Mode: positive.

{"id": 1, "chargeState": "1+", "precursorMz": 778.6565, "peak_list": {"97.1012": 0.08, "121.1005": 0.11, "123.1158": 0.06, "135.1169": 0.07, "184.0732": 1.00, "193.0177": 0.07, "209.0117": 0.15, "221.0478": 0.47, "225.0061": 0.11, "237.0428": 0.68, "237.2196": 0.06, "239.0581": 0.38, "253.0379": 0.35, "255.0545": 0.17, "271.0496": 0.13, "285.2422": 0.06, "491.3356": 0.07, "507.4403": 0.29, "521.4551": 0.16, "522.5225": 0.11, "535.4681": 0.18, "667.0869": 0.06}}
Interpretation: Low-mass fragments fit 135.1169 C10H15+, 121.1005 C9H13+, 97.1012 C7H13+. Formula: undetermined. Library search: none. Observed at 1586 s.

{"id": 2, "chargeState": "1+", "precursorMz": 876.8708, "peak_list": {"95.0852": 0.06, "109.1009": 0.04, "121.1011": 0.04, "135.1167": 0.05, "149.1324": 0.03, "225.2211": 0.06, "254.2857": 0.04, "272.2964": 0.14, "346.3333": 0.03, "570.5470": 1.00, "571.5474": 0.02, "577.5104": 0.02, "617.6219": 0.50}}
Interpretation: Low-mass fragments fit 135.1167 C10H15+, 95.0852 C7H11+. Formula: undetermined. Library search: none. Observed at 1666 s.

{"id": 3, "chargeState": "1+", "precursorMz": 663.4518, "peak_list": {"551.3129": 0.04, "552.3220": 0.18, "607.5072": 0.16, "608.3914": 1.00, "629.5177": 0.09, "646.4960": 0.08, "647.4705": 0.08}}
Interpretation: The ion is C42H64O4P+. A better scan would help confirm this. Much of the strong signal is not assigned to this ion. Observed at 1592 s.

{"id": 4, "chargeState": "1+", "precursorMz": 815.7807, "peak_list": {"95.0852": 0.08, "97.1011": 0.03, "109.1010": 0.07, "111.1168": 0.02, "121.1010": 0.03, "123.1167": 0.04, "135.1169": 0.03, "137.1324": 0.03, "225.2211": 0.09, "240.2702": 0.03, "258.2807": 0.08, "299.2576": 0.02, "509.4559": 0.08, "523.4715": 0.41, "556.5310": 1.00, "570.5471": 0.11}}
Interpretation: Low-mass fragments fit 109.1010 C8H13+, 95.0852 C7H11+. Formula: undetermined. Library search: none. Observed at 1640 s.

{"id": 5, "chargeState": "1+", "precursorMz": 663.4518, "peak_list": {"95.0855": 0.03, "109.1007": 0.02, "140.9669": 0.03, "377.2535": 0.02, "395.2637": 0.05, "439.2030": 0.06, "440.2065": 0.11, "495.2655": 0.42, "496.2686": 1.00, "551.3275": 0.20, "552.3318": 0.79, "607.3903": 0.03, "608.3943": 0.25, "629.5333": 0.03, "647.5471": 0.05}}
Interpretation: Likely Tris(2,4-di-tert-butylphenyl)phosphate, CC(C)(C)c1ccc(OP(=O)(Oc2ccc(C(C)(C)C)cc2C(C)(C)C)Oc2ccc(C(C)(C)C)cc2C(C)(C)C)c(C(C)(C)C)c1 (C42H63O4P, [M+H]+). Observed at 1591 s.

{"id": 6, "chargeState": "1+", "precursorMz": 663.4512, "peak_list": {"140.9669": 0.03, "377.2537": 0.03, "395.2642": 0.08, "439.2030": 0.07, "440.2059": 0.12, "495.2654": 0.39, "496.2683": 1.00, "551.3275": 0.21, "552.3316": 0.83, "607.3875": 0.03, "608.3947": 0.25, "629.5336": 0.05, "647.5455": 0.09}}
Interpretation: Likely Tris(2,4-di-tert-butylphenyl)phosphate, CC(C)(C)c1ccc(OP(=O)(Oc2ccc(C(C)(C)C)cc2C(C)(C)C)Oc2ccc(C(C)(C)C)cc2C(C)(C)C)c(C(C)(C)C)c1 (C42H63O4P, [M+H]+). Observed at 1562 s.

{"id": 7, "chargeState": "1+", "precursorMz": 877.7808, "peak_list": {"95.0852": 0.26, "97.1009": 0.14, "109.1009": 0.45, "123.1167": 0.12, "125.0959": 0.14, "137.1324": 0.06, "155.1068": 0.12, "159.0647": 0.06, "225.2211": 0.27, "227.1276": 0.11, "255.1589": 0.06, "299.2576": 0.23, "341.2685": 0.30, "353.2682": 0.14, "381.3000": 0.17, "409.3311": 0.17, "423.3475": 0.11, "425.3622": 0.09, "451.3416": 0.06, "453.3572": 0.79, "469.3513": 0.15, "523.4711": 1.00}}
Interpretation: Low-mass fragments fit 155.1068 C9H15O2+, 137.1324 C10H17+, 125.0959 C8H13O+, 123.1167 C9H15+, 109.1009 C8H13+, 97.1009 C7H13+, 95.0852 C7H11+. Formula: undetermined. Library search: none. Observed at 1579 s.

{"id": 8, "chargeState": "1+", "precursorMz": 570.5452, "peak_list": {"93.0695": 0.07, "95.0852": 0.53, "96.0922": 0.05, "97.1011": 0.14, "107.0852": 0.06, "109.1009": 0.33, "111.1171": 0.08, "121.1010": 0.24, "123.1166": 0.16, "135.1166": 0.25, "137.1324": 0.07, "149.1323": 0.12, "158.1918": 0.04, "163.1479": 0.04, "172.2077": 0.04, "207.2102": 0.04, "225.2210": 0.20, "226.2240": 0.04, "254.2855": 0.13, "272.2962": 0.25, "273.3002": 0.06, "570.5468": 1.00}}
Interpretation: Formula candidates: C35H72NO4+ (score 0.55, explains 75%). Assuming C35H72NO4+: fragment formulas: 225.2210 C15H29O+, 207.2102 C15H27+, 163.1479 C12H19+, 149.1323 C11H17+, 137.1324 C10H17+, 135.1166 C10H15+, 123.1166 C9H15+, 121.1010 C9H13+, 111.1171 C8H15+, 109.1009 C8H13+, 107.0852 C8H11+, 97.1011 C7H13+, 95.0852 C7H11+, 93.0695 C7H9+. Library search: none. Observed at 1660 s.

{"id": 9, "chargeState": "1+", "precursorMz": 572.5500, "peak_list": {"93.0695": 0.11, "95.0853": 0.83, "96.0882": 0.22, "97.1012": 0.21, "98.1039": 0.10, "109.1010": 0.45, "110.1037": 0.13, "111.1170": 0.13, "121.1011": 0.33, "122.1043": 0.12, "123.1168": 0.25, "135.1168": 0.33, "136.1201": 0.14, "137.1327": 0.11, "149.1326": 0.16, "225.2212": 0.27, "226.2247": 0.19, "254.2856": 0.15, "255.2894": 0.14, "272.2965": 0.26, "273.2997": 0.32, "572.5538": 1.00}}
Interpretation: Low-mass fragments fit 149.1326 C11H17+, 137.1327 C10H17+, 135.1168 C10H15+, 123.1168 C9H15+, 121.1011 C9H13+, 111.1170 C8H15+, 109.1010 C8H13+, 97.1012 C7H13+, 95.0853 C7H11+, 93.0695 C7H9+. Formula: undetermined. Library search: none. Observed at 1658 s.

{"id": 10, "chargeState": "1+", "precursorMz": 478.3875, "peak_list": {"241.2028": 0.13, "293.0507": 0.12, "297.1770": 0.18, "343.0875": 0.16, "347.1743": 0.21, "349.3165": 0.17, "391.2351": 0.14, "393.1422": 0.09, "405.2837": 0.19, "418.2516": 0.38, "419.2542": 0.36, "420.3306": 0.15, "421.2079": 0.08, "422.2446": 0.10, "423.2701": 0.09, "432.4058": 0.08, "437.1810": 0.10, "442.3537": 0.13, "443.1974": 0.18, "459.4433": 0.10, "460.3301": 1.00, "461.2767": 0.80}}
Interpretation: Best ion formula, uncertain: C29H52NO4+. A better scan would help confirm this. Much of the strong signal is not assigned to this ion. Observed at 1576 s.

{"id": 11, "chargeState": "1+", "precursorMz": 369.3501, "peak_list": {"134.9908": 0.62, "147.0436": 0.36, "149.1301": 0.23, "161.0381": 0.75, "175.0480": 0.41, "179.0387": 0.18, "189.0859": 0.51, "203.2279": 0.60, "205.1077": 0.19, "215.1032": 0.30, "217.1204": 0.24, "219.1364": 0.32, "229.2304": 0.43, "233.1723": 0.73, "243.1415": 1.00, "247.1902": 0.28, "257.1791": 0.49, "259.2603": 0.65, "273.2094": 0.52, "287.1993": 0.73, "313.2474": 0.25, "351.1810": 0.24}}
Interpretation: The ion is C27H45+. A better scan would help confirm this. Much of the strong signal is not assigned to this ion. Observed at 1637 s.

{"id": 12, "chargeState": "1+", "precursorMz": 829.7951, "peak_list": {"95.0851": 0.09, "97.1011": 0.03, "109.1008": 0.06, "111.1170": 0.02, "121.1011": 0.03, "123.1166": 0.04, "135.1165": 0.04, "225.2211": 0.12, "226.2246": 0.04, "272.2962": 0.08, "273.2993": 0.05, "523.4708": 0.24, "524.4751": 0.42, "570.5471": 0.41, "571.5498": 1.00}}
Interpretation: Low-mass fragments fit 109.1008 C8H13+, 95.0851 C7H11+. Formula: undetermined. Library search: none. Observed at 1659 s.

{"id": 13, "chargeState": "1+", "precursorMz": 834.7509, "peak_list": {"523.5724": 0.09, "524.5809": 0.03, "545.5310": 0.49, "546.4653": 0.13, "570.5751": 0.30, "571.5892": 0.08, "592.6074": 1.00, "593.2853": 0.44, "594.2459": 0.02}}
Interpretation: Best ion formula, uncertain: C52H100NO6+. A better scan would help confirm this. Observed at 1651 s.

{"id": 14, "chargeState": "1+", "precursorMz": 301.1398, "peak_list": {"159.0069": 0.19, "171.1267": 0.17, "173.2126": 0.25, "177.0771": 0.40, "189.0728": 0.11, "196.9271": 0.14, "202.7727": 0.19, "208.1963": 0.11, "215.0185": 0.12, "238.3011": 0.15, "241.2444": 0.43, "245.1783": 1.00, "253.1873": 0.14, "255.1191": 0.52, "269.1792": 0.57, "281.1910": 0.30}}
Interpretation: The ion is C16H22NaO4+. This ion alone may not settle the call. Observed at 1567 s.

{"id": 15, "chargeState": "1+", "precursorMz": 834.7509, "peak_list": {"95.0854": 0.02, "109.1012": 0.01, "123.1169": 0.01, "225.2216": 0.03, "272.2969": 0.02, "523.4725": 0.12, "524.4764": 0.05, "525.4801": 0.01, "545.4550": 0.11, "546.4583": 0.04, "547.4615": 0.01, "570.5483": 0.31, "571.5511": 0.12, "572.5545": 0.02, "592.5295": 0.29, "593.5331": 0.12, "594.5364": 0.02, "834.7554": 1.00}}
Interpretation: Best ion formula, uncertain: C52H100NO6+. A better scan would help confirm this. Observed at 1651 s.

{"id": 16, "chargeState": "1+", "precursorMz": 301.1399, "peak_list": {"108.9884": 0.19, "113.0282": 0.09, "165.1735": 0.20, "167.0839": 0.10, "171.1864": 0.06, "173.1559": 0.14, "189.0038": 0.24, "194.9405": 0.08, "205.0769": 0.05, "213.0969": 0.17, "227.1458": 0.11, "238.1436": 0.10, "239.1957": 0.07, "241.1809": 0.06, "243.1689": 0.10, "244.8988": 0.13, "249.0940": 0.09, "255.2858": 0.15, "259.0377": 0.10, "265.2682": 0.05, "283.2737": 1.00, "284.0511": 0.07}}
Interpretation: The ion is C16H22NaO4+. This ion alone may not settle the call. Observed at 1599 s.

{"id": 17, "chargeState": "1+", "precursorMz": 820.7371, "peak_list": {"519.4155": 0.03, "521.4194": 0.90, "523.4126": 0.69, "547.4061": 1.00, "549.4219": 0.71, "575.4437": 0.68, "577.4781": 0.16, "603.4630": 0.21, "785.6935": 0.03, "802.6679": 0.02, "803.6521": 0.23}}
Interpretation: Best ion formula, uncertain: C51H98NO6+. Much of the strong signal is not assigned to this ion. Observed at 1627 s.

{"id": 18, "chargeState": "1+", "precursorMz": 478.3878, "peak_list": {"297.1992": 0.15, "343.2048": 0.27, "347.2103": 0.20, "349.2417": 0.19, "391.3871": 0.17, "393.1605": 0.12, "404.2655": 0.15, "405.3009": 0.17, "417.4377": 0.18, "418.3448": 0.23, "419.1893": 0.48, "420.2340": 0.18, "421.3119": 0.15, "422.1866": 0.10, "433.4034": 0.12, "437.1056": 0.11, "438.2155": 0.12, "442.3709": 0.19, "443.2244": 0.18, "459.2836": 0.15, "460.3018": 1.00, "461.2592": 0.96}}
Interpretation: Best ion formula, uncertain: C29H52NO4+. Much of the strong signal is not assigned to this ion. Observed at 1588 s.

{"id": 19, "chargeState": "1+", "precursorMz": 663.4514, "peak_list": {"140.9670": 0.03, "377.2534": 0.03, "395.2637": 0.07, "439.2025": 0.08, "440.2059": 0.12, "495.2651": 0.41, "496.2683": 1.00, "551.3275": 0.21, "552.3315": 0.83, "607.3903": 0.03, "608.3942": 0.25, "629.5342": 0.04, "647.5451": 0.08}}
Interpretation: Likely Tris(2,4-di-tert-butylphenyl)phosphate, CC(C)(C)c1ccc(OP(=O)(Oc2ccc(C(C)(C)C)cc2C(C)(C)C)Oc2ccc(C(C)(C)C)cc2C(C)(C)C)c(C(C)(C)C)c1 (C42H63O4P, [M+H]+). Observed at 1607 s.

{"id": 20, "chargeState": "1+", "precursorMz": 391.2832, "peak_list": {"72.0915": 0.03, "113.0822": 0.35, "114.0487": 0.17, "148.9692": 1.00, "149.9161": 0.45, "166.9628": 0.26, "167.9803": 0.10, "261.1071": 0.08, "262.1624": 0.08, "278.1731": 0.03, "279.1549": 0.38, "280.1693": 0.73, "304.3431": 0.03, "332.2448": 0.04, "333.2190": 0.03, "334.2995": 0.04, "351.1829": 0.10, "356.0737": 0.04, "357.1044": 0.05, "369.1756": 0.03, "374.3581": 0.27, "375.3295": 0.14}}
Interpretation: Best ion formula, uncertain: C24H39O4+. Much of the strong signal is not assigned to this ion. Observed at 1596 s.

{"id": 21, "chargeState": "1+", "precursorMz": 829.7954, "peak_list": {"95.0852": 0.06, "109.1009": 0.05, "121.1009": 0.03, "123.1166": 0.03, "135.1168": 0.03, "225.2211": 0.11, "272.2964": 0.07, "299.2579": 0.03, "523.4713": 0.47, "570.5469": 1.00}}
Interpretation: Low-mass fragments fit 109.1009 C8H13+, 95.0852 C7H11+. Formula: undetermined. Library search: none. Observed at 1661 s.

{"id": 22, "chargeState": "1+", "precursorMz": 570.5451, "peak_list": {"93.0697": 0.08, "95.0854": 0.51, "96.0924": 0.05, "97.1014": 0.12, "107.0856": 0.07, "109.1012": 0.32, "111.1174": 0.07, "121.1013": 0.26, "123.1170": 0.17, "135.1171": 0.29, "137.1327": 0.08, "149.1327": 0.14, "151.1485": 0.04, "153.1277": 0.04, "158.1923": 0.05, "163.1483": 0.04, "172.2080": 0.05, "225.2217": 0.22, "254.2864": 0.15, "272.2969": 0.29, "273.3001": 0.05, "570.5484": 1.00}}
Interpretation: Low-mass fragments fit 163.1483 C12H19+, 153.1277 C10H17O+, 149.1327 C11H17+, 137.1327 C10H17+, 135.1171 C10H15+, 123.1170 C9H15+, 121.1013 C9H13+, 109.1012 C8H13+, 107.0856 C8H11+, 97.1014 C7H13+, 95.0854 C7H11+, 93.0697 C7H9+. Formula: undetermined. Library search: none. Observed at 1651 s.

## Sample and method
Instrument: LTQ Velos ETD
This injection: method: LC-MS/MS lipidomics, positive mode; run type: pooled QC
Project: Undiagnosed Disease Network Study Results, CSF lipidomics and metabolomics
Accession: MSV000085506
